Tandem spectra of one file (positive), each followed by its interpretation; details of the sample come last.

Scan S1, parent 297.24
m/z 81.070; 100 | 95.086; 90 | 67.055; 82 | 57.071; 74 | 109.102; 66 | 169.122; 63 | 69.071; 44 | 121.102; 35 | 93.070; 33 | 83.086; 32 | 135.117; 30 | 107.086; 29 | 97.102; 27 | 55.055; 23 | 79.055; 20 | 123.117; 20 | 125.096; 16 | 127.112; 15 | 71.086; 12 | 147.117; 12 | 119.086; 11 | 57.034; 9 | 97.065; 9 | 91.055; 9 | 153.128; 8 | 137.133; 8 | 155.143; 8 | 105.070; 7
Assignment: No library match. No confident formula. Small ions: 97.102 C7H13+, 97.065 C6H9O+, 95.086 C7H11+, 93.070 C7H9+, 91.055 C7H7+, 83.086 C6H11+, 81.070 C6H9+, 79.055 C6H7+, 71.086 C5H11+, 69.071 C5H9+, 67.055 C5H7+, 57.071 C4H9+, 57.034 C3H5O+. Retention 373 s.

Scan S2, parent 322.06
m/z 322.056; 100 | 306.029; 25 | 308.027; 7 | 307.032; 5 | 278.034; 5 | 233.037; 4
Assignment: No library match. No confident formula. Retention 374 s.

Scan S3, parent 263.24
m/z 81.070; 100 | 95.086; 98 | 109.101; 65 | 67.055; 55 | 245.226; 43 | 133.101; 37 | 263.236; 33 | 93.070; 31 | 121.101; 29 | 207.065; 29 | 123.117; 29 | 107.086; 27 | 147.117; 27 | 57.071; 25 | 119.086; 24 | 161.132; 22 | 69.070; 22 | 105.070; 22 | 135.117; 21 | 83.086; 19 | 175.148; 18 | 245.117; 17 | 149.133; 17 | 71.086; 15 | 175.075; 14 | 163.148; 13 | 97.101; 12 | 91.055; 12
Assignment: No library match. No confident formula. Small ions: 57.071 C4H9+. Retention 369 s.

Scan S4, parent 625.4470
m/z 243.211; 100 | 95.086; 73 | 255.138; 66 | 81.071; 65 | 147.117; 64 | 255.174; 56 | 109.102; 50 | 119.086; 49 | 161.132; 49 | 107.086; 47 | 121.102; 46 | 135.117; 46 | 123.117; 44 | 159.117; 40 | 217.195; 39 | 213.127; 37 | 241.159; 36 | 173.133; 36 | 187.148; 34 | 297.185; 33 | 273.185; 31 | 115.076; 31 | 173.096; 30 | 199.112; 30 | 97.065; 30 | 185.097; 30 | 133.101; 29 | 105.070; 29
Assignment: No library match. No confident formula. Small ions: 173.133 C13H17+, 161.132 C12H17+, 123.117 C9H15+, 119.086 C9H11+, 115.076 C6H11O2+, 109.102 C8H13+, 107.086 C8H11+, 105.070 C8H9+, 97.065 C6H9O+, 95.086 C7H11+, 81.071 C6H9+. Retention 372 s.

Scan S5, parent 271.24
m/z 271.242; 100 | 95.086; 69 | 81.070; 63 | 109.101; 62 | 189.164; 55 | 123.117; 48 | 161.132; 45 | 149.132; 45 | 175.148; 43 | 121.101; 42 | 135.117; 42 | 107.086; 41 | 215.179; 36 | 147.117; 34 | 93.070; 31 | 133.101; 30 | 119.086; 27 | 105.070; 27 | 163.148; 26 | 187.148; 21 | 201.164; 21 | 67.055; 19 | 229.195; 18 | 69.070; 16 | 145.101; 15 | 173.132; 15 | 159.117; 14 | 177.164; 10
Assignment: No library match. No confident formula. Small ions: 173.132 C13H17+, 163.148 C12H19+, 161.132 C12H17+, 149.132 C11H17+, 123.117 C9H15+, 109.101 C8H13+, 107.086 C8H11+, 95.086 C7H11+, 93.070 C7H9+, 81.070 C6H9+, 69.070 C5H9+, 67.055 C5H7+. Retention 366 s.

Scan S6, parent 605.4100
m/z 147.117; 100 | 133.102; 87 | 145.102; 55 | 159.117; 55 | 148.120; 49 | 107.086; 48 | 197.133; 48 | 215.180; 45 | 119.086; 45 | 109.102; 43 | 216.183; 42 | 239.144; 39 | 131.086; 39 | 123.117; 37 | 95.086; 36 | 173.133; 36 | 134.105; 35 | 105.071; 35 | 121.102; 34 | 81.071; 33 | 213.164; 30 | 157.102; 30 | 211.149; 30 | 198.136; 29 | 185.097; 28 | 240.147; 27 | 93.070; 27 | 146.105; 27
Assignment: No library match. No confident formula. Small ions: 173.133 C13H17+, 157.102 C12H13+, 131.086 C10H11+, 123.117 C9H15+, 119.086 C9H11+, 109.102 C8H13+, 107.086 C8H11+, 105.071 C8H9+, 95.086 C7H11+, 93.070 C7H9+, 81.071 C6H9+. Retention 365 s.

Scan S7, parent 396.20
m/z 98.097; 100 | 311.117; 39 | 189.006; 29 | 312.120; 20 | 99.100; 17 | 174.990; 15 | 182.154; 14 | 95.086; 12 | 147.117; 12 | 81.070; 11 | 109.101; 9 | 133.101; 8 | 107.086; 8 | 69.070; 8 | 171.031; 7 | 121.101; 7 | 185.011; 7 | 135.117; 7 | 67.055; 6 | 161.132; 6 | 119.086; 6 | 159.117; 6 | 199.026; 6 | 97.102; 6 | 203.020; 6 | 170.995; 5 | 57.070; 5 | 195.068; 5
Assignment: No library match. No confident formula. Small ions: 161.132 C12H17+, 119.086 C9H11+, 109.101 C8H13+, 107.086 C8H11+, 98.097 C6H12N+, 97.102 C7H13+, 95.086 C7H11+, 81.070 C6H9+, 69.070 C5H9+, 67.055 C5H7+, 57.070 C4H9+. Retention 369 s.

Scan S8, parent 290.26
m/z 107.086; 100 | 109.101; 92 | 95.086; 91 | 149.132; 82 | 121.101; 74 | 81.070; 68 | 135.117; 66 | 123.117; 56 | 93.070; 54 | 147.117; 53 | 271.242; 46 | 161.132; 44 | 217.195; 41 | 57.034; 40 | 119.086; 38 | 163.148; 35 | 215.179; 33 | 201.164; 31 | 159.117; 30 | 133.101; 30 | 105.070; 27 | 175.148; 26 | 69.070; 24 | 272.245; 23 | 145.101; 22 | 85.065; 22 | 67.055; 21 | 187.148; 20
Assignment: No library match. No confident formula. Small ions: 163.148 C12H19+, 161.132 C12H17+, 149.132 C11H17+, 123.117 C9H15+, 119.086 C9H11+, 109.101 C8H13+, 107.086 C8H11+, 105.070 C8H9+, 95.086 C7H11+, 93.070 C7H9+, 85.065 C5H9O+, 81.070 C6H9+, 69.070 C5H9+, 67.055 C5H7+, 57.034 C3H5O+. Retention 370 s.

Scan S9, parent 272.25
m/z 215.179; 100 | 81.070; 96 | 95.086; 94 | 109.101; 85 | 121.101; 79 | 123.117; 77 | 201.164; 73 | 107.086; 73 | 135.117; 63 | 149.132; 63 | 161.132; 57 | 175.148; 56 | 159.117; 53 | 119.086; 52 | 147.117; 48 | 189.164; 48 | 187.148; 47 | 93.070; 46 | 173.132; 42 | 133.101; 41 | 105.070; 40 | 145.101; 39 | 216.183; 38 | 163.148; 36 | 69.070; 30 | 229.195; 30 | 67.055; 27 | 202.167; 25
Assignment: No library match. No confident formula. Small ions: 69.070 C5H9+, 67.055 C5H7+. Retention 369 s.

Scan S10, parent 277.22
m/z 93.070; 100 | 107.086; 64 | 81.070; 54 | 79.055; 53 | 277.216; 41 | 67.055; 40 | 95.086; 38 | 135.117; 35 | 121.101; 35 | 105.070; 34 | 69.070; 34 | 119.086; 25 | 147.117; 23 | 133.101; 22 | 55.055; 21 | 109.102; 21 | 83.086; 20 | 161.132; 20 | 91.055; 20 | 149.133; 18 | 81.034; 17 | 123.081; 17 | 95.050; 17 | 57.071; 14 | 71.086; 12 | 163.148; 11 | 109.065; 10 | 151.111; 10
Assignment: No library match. No confident formula. Small ions: 71.086 C5H11+, 69.070 C5H9+, 67.055 C5H7+, 57.071 C4H9+, 55.055 C4H7+. Retention 368 s.

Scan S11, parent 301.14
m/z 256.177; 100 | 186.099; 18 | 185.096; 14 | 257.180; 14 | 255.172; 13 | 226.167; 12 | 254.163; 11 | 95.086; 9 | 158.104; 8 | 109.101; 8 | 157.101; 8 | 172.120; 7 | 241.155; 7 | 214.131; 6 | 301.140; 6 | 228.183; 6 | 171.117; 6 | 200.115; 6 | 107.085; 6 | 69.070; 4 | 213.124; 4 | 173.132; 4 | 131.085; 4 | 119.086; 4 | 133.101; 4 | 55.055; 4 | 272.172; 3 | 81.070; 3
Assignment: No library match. No confident formula. Small ions: 171.117 C13H15+, 157.101 C12H13+, 109.101 C8H13+, 107.085 C8H11+, 95.086 C7H11+. Retention 363 s.

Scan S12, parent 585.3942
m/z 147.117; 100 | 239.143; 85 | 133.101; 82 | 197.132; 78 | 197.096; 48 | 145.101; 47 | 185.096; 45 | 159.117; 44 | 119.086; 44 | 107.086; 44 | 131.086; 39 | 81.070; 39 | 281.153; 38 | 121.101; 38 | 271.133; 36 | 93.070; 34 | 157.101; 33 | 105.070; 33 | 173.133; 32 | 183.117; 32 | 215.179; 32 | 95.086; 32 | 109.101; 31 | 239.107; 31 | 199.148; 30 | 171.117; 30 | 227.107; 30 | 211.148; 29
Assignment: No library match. No confident formula. Small ions: 173.133 C13H17+, 171.117 C13H15+, 157.101 C12H13+, 131.086 C10H11+, 119.086 C9H11+, 109.101 C8H13+, 107.086 C8H11+, 105.070 C8H9+, 95.086 C7H11+, 93.070 C7H9+, 81.070 C6H9+. Retention 364 s.

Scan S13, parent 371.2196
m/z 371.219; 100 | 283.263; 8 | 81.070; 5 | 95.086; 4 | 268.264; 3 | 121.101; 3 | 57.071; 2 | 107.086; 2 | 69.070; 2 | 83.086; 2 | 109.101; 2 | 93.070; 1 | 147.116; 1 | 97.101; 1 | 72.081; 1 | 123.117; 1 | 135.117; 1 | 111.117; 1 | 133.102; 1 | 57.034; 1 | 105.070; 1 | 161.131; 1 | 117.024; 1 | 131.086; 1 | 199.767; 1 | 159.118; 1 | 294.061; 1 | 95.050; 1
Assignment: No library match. No confident formula. Small ions: 131.086 C10H11+, 123.117 C9H15+, 111.117 C8H15+, 109.101 C8H13+, 107.086 C8H11+, 105.070 C8H9+, 97.101 C7H13+, 95.086 C7H11+, 95.050 C6H7O+, 93.070 C7H9+, 83.086 C6H11+, 81.070 C6H9+, 72.081 C4H10N+, 69.070 C5H9+, 57.071 C4H9+, 57.034 C3H5O+. Retention 375 s.

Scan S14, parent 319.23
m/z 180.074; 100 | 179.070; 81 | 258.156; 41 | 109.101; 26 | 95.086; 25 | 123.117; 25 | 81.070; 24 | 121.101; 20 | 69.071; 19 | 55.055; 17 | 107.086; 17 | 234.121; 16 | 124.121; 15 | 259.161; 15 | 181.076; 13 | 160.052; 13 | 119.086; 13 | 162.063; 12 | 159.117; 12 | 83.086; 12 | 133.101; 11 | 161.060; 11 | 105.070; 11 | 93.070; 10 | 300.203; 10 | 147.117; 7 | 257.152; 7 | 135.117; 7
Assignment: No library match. No confident formula. Small ions: 119.086 C9H11+, 109.101 C8H13+, 107.086 C8H11+, 105.070 C8H9+, 95.086 C7H11+, 93.070 C7H9+, 83.086 C6H11+, 81.070 C6H9+, 69.071 C5H9+, 55.055 C4H7+. Retention 368 s.

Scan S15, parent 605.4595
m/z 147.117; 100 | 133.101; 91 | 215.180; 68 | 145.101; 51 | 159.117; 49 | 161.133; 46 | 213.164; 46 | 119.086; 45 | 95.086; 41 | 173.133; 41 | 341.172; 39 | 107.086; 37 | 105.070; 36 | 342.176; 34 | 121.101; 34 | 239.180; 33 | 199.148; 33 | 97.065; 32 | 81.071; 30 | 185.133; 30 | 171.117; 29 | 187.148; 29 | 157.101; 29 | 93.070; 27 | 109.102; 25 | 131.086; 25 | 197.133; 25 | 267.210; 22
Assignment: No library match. No confident formula. Small ions: 173.133 C13H17+, 171.117 C13H15+, 161.133 C12H17+, 157.101 C12H13+, 131.086 C10H11+, 119.086 C9H11+, 109.102 C8H13+, 107.086 C8H11+, 105.070 C8H9+, 97.065 C6H9O+, 95.086 C7H11+, 93.070 C7H9+, 81.071 C6H9+. Retention 372 s.

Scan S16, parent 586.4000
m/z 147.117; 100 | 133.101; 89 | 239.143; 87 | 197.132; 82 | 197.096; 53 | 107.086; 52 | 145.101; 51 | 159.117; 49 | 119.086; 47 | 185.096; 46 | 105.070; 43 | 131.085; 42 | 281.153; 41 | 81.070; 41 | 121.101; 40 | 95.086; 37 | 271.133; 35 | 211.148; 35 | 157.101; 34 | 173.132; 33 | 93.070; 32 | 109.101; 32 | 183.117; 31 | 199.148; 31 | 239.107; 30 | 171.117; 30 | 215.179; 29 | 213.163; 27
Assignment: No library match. No confident formula. Small ions: 173.132 C13H17+, 171.117 C13H15+, 157.101 C12H13+, 131.085 C10H11+, 119.086 C9H11+, 109.101 C8H13+, 107.086 C8H11+, 105.070 C8H9+, 95.086 C7H11+, 93.070 C7H9+, 81.070 C6H9+. Retention 364 s.

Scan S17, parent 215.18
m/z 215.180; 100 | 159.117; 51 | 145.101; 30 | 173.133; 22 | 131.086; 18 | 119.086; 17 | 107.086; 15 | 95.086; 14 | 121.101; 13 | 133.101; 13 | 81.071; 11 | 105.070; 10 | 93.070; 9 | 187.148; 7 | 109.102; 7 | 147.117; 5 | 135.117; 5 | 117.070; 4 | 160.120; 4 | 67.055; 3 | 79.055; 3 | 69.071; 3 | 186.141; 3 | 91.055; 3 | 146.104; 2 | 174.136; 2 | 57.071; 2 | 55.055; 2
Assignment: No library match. No confident formula. Small ions: 173.133 C13H17+, 131.086 C10H11+, 119.086 C9H11+, 117.070 C9H9+, 109.102 C8H13+, 107.086 C8H11+, 105.070 C8H9+, 95.086 C7H11+, 93.070 C7H9+, 91.055 C7H7+, 81.071 C6H9+, 79.055 C6H7+, 69.071 C5H9+, 67.055 C5H7+. Retention 370 s.

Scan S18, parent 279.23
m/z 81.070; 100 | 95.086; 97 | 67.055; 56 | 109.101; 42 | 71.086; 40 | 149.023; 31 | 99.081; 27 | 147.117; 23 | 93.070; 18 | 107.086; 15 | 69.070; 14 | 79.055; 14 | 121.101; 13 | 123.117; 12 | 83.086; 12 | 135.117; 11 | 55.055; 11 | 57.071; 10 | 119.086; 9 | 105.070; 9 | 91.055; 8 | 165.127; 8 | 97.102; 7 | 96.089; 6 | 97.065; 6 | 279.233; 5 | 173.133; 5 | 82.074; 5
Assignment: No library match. No confident formula. Small ions: 165.127 C11H17O+, 123.117 C9H15+, 119.086 C9H11+, 99.081 C6H11O+, 97.102 C7H13+, 83.086 C6H11+, 79.055 C6H7+, 71.086 C5H11+, 69.070 C5H9+, 67.055 C5H7+, 57.071 C4H9+, 55.055 C4H7+. Retention 368 s.

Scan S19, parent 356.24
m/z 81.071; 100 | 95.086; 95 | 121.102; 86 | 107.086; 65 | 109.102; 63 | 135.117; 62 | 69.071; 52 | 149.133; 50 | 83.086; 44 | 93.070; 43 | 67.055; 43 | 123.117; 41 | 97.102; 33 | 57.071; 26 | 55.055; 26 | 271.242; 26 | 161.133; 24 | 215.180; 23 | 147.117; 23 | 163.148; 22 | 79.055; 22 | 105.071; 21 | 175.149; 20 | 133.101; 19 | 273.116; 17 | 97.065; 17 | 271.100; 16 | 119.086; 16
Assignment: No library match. No confident formula. Small ions: 163.148 C12H19+, 161.133 C12H17+, 149.133 C11H17+, 123.117 C9H15+, 119.086 C9H11+, 109.102 C8H13+, 107.086 C8H11+, 105.071 C8H9+, 97.102 C7H13+, 97.065 C6H9O+, 95.086 C7H11+, 93.070 C7H9+, 83.086 C6H11+, 81.071 C6H9+, 79.055 C6H7+, 69.071 C5H9+, 67.055 C5H7+, 55.055 C4H7+. Retention 371 s.

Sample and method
Sample origin: Euphorbiaceae
MS platform: Q-Exactive Plus
Preparation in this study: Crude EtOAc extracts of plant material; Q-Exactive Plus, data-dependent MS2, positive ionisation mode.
Setting: New Caledonia
Method: Q-Exactive Plus, ddMS2, positive mode
Material: plant crude extract
Extract: ethyl acetate
Study: New Caledonian Euphorbiaceae part1
MassIVE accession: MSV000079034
